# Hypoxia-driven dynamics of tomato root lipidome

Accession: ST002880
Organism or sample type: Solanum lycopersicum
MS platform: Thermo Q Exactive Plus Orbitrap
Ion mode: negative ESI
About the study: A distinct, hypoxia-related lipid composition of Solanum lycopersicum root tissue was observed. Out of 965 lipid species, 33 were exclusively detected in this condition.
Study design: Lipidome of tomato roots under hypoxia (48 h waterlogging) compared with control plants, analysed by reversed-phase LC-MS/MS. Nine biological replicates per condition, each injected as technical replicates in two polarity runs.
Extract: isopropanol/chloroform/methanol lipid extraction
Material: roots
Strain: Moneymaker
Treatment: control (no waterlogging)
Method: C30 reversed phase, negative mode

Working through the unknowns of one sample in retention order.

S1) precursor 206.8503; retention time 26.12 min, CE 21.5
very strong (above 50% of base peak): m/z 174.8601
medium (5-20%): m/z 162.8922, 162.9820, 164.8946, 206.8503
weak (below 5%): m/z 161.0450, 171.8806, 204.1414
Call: Reads as inorganic or metal-containing ion. Confidence 0.80. The spectrum may be mixed.

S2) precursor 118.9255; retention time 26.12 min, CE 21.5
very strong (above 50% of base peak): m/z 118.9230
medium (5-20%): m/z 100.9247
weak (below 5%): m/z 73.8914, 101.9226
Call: Reads as inorganic or metal-containing ion. A better scan would help confirm this. Confidence 0.78.

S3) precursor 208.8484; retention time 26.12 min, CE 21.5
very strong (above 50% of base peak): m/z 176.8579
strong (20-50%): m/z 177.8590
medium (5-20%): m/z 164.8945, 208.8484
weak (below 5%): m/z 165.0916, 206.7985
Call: Reads as inorganic or metal-containing ion. Confidence 0.80.

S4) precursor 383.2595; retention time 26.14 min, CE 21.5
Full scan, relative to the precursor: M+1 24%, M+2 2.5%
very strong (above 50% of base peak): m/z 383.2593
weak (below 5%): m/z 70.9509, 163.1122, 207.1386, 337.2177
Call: Ion formula C25H35O3-; adduct and structure open. Confidence 0.95.
Peaks: 163.1122 = C11H15O-; 207.1386 = C13H19O2-; 337.2177 = C23H29O2-; 383.2593 = C25H35O3- (precursor)
Ranked candidates for C25H36O3 [M-H]-: CCOC(c1cc(C)cc(C(C)(C)C)c1O)c1cc(C)cc(C(C)(C)C)c1O: 12%; something else: 88%

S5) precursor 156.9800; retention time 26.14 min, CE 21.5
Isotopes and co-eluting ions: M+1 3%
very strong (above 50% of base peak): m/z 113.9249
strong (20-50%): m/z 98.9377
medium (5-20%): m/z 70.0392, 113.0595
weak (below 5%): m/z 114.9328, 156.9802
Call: Reads as inorganic or metal-containing ion. Confidence 0.80.

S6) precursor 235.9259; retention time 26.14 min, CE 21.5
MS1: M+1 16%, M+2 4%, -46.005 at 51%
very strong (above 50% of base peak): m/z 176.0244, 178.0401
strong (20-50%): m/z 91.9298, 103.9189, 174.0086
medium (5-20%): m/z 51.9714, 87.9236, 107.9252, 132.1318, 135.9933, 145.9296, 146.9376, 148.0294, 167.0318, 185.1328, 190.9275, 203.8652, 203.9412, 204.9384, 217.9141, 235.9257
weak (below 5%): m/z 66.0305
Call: Reads as inorganic or metal-containing ion. Confidence 0.80.

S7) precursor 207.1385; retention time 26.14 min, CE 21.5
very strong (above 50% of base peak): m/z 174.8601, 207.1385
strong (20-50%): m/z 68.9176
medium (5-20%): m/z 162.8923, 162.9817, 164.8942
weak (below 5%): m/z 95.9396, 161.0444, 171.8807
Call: Reads as inorganic or metal-containing ion. A better scan would help confirm this. Confidence 0.78. The spectrum may be mixed.

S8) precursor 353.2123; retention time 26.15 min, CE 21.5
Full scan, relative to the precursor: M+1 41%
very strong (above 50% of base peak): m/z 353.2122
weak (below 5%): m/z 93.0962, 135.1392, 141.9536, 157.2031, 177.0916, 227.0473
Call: Best ion formula, uncertain: C23H29O3-. A better scan would help confirm this.

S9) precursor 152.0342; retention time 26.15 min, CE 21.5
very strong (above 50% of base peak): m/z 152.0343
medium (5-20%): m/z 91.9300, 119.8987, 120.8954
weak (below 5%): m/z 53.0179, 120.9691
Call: Reads as inorganic or metal-containing ion. A better scan would help confirm this. Confidence 0.78.

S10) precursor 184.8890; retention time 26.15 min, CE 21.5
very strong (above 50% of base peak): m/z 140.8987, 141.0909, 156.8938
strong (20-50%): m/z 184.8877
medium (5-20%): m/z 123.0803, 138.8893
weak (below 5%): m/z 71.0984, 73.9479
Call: Reads as inorganic or metal-containing ion. A better scan would help confirm this. Confidence 0.78. The spectrum may be mixed.

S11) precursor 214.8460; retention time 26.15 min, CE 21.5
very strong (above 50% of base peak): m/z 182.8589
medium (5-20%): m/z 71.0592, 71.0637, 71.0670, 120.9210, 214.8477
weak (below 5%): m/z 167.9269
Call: Reads as inorganic or metal-containing ion. A better scan would help confirm this. Confidence 0.78. The spectrum may be mixed.

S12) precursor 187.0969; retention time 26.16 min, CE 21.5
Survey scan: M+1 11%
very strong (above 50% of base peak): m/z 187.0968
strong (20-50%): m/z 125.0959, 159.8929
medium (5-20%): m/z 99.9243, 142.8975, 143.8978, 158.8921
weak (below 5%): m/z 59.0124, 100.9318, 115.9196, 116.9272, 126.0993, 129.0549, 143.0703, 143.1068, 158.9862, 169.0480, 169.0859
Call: Reads as inorganic or metal-containing ion. A better scan would help confirm this. Confidence 0.78.

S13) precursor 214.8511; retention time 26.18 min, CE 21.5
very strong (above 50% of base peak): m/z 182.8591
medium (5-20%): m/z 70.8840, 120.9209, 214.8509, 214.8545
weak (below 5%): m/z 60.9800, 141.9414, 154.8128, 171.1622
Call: Reads as inorganic or metal-containing ion. A better scan would help confirm this. Confidence 0.78. The spectrum may be mixed.

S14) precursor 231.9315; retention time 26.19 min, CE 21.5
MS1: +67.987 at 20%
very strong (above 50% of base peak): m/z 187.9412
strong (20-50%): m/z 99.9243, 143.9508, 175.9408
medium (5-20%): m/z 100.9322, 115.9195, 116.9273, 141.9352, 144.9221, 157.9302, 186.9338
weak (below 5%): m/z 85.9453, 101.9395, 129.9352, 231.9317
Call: Reads as inorganic or metal-containing ion. Confidence 0.80.

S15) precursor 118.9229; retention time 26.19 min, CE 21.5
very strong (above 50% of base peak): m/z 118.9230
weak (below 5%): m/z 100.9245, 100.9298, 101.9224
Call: Reads as inorganic or metal-containing ion. Confidence 0.80.
